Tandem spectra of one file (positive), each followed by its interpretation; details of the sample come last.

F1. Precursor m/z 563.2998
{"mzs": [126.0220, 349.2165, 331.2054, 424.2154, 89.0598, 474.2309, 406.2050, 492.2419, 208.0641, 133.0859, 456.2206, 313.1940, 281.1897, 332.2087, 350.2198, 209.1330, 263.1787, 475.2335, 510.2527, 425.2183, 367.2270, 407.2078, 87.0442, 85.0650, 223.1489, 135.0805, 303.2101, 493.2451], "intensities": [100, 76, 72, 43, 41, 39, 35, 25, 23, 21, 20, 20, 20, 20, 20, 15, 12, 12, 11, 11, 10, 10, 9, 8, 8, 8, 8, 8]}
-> Best ion formula, uncertain: C26H47N2O9S+. This ion alone may not settle the call. Confidence 0.63. Observed at 2.2 min.
Assigned peaks: 85.0650 C5H9O+; 87.0442 C4H7O2+; 89.0598 C4H9O2+; 126.0220 C2H8NO3S+; 133.0859 C6H13O3+; 135.0805 C9H11O+; 208.0641 C7H14NO4S+; 313.1940 C16H29N2O2S+; 331.2054 C16H31N2O3S+; 406.2050 C18H32NO9+ (loss of C8H15NS); 456.2206 C22H34NO9+ (loss of C4H13NS); 474.2309 C26H36NO5S+ (loss of H11NO4); 492.2419 C26H38NO6S+ (loss of H9NO3); 510.2527 C26H40NO7S+ (loss of 2 H2O + NH3)

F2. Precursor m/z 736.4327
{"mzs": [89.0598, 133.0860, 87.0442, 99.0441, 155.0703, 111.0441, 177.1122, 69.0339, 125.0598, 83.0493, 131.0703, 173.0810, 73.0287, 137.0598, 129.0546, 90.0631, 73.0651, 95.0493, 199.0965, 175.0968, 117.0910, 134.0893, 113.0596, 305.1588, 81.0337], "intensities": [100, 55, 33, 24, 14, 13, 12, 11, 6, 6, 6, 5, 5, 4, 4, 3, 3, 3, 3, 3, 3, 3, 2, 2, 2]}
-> Ion C32H66NO17+, likely [M+NH4]+ of C32H62O17; structure open. Confidence 0.88. Observed at 2.2 min.
Chance of each structure for C32H62O17 [M+NH4]+: OCCOCCOCCOCCOCCOCCOCCOC1COC2C(OCCOCCOCCOCCOCCOCCO)COC12 (in silico) 12%; something else 88%
Assigned peaks: 69.0339 C4H5O+; 73.0287 C3H5O2+; 83.0493 C5H7O+; 87.0442 C4H7O2+; 89.0598 C4H9O2+; 99.0441 C5H7O2+; 111.0441 C6H7O2+; 125.0598 C7H9O2+; 131.0703 C6H11O3+; 133.0860 C6H13O3+; 155.0703 C8H11O3+; 173.0810 C8H13O4+; 177.1122 C8H17O4+

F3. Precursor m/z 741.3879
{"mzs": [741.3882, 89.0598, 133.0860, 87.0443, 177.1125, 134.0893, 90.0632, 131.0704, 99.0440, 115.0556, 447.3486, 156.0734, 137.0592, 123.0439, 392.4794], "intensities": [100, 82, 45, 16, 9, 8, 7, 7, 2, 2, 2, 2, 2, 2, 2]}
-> Ion C32H62NaO17+, likely [M+Na]+ of C32H62O17; structure open. This ion alone may not settle the call. Confidence 0.82. Observed at 2.2 min.
Assigned peaks: 87.0443 C4H7O2+; 89.0598 C4H9O2+; 131.0704 C6H11O3+; 133.0860 C6H13O3+; 177.1125 C8H17O4+; 741.3882 C32H62NaO17+ (precursor)

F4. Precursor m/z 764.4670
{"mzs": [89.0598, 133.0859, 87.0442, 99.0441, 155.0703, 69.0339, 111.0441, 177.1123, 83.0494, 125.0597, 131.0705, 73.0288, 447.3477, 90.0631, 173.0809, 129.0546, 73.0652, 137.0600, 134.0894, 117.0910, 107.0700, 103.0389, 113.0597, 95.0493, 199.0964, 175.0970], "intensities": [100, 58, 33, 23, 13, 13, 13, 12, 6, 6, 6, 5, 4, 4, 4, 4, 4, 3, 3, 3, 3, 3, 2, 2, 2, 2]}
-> Fragments with one fitting formula: 89.0598 C4H9O2+, 87.0442 C4H7O2+, 73.0288 C3H5O2+. No confident formula. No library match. Observed at 2.2 min.

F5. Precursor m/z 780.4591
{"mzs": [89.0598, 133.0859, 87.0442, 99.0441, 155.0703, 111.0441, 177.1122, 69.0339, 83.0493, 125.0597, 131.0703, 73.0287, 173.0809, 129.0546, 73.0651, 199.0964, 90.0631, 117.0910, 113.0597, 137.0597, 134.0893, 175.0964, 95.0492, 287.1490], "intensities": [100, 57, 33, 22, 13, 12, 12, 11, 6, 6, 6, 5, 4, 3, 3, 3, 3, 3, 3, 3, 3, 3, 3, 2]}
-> Fragments with one fitting formula: 89.0598 C4H9O2+, 87.0442 C4H7O2+. No confident formula. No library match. Observed at 2.2 min.

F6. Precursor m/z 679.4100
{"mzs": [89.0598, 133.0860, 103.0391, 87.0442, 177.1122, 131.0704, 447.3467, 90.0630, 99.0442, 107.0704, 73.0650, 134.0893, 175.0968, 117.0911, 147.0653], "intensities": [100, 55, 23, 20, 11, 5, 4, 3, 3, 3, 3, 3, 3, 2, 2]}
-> [M+H]+ of C30H62O16, probably HO-PEG15-OH, OCCOCCOCCOCCOCCOCCOCCOCCOCCOCCOCCOCCOCCOCCOCCO. Confidence 0.86. Observed at 2.2 min.
Chance of each structure for C30H62O16 [M+H]+: HO-PEG15-OH, OCCOCCOCCOCCOCCOCCOCCOCCOCCOCCOCCOCCOCCOCCOCCO 86%; something else 14%
Assigned peaks: 87.0442 C4H7O2+; 89.0598 C4H9O2+ (piece *CCOCCO); 103.0391 C4H7O3+; 131.0704 C6H11O3+; 133.0860 C6H13O3+ (piece *CCOCCOCCO); 177.1122 C8H17O4+ (piece *CCOCCOCCOCCO)

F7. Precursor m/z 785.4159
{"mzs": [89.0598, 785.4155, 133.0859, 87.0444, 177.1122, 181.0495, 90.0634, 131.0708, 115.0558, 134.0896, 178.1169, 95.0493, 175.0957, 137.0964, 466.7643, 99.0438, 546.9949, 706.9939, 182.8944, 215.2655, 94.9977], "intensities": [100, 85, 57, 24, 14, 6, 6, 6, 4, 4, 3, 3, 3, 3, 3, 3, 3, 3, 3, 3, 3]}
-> Fragments with one fitting formula: 131.0708 C6H11O3+, 89.0598 C4H9O2+, 87.0444 C4H7O2+. No confident formula. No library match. Observed at 2.2 min.

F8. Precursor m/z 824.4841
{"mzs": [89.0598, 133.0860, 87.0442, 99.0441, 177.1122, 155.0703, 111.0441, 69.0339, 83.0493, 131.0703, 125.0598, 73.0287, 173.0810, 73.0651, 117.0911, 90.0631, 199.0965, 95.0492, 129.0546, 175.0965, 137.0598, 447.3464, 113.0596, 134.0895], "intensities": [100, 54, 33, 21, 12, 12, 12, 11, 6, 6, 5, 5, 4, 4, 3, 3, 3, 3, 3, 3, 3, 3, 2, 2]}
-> Best ion formula, uncertain: C36H74NO19+. Confidence 0.59. Observed at 2.2 min.
Chance of each structure for C36H70O19 [M+NH4]+: OCCOCCOCCOCCOCCOCCOCCOCCOC1COC2C(OCCOCCOCCOCCOCCOCCOCCO)COC12 (in silico) 9%; OCCOCCOCCOCCOCCOCCOCCOCCOCCOC1COC2C(OCCOCCOCCOCCOCCOCCO)COC12 (in silico) 3%; something else 88%
Assigned peaks: 69.0339 C4H5O+; 73.0287 C3H5O2+; 83.0493 C5H7O+; 87.0442 C4H7O2+; 89.0598 C4H9O2+; 99.0441 C5H7O2+; 111.0441 C6H7O2+; 125.0598 C7H9O2+; 131.0703 C6H11O3+; 133.0860 C6H13O3+; 155.0703 C8H11O3+; 177.1122 C8H17O4+

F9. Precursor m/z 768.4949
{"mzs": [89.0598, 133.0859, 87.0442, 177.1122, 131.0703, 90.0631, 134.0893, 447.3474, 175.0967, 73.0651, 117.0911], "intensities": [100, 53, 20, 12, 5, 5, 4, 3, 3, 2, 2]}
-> Ion C34H74NO17+, likely [M+NH4]+ of C34H70O17; structure open. Likely class: Organooxygen compounds. Confidence 0.83. Observed at 2.3 min.
Chance of each structure for C34H70O17 [M+NH4]+: CCOCCOCCOCCOCCOCCOCCOCCOCCOCCOCCOCCOCCOCCOCCOCCOCCO (in silico) 14%; something else 86%
Assigned peaks: 87.0442 C4H7O2+; 89.0598 C4H9O2+; 131.0703 C6H11O3+; 133.0859 C6H13O3+; 177.1122 C8H17O4+

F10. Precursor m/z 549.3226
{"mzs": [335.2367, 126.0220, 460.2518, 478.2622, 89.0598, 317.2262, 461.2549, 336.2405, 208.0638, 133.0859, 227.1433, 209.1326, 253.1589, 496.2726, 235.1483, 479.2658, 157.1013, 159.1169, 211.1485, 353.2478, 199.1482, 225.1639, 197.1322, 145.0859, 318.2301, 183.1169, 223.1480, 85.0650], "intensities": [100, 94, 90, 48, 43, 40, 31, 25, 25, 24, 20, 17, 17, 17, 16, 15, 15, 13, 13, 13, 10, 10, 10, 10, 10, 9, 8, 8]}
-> Fragments with one fitting formula: 159.1169 C12H15+, 157.1013 C12H13+, 89.0598 C4H9O2+. No confident formula. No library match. Observed at 2.3 min.

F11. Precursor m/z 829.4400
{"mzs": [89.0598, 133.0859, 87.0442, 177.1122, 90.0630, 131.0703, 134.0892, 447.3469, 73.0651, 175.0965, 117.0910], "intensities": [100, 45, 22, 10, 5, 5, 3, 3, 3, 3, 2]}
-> Fragments with one fitting formula: 89.0598 C4H9O2+, 87.0442 C4H7O2+. No confident formula. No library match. Observed at 2.3 min.

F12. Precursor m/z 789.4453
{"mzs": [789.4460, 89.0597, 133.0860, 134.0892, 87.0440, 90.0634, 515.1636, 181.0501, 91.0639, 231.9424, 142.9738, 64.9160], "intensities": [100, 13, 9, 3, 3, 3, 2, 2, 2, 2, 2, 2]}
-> [M+Na]+ of C34H70O18, probably HO-PEG17-OH, OCCOCCOCCOCCOCCOCCOCCOCCOCCOCCOCCOCCOCCOCCOCCOCCOCCO. Likely class: Organooxygen compounds. This ion alone may not settle the call. Confidence 0.75. Observed at 2.3 min.
Assigned peaks: 87.0440 C4H7O2+; 89.0597 C4H9O2+ (piece *CCOCCO); 133.0860 C6H13O3+ (piece *CCOCCOCCO); 181.0501 C9H9O4+; 789.4460 C34H70NaO18+ (precursor)

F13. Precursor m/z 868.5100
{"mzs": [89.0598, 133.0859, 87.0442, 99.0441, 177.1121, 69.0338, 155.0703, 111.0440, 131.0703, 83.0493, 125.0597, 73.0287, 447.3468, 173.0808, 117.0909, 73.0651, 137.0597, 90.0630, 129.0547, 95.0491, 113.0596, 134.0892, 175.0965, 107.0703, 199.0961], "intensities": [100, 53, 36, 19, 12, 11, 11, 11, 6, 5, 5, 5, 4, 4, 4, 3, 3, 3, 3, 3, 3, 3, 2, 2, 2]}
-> Fragments with one fitting formula: 89.0598 C4H9O2+, 87.0442 C4H7O2+. No confident formula. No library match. Observed at 2.3 min.

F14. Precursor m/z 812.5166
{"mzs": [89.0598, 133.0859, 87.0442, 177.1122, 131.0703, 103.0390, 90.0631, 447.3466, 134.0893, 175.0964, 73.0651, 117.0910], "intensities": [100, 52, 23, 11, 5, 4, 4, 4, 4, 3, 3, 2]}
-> Ion C36H78NO18+, likely [M+NH4]+ of C36H74O18; structure open. A better scan would help confirm this. Confidence 0.79. Observed at 2.3 min.
Chance of each structure for C36H74O18 [M+NH4]+: CCC(COCCOCCOCCOCCOCCO)(COCCOCCOCCOCCOCCO)COCCOCCOCCOCCOCCO 26%; CCC(COCCOCCOCCOCCO)(COCCOCCOCCOCCO)COCCOCCOCCOCCOCCOCCOCCO (in silico) 3%; CCC(CO)(COCCOCCOCCOCCOCCOCCOCCO)COCCOCCOCCOCCOCCOCCOCCOCCO (in silico) 3%; something else 68%
Assigned peaks: 87.0442 C4H7O2+; 89.0598 C4H9O2+; 103.0390 C4H7O3+; 131.0703 C6H11O3+; 133.0859 C6H13O3+; 177.1122 C8H17O4+

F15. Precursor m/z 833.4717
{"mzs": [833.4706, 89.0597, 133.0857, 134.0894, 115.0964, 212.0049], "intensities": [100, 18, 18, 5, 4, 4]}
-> [M+Na]+ of C36H74O19; best candidate, uncertain: OCCOCCOCCOCCOCCOCCOCCOCCOCCOCCOCCOCCOCCOCCOCCOCCOCCOCCO. This ion alone may not settle the call. Confidence 0.64. Observed at 2.3 min.
Assigned peaks: 89.0597 C4H9O2+; 133.0857 C6H13O3+; 833.4706 C36H74NaO19+ (precursor)

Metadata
Organism: Homo sapiens
MS platform: Q Exactive
Study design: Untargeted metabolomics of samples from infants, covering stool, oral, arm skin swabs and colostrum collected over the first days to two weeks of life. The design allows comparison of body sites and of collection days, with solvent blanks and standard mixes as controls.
Sample: extract: ethanol-water (9:1); material: feces; time: day 4; method: C18 reverse phase, positive ESI, Q Exactive
MassIVE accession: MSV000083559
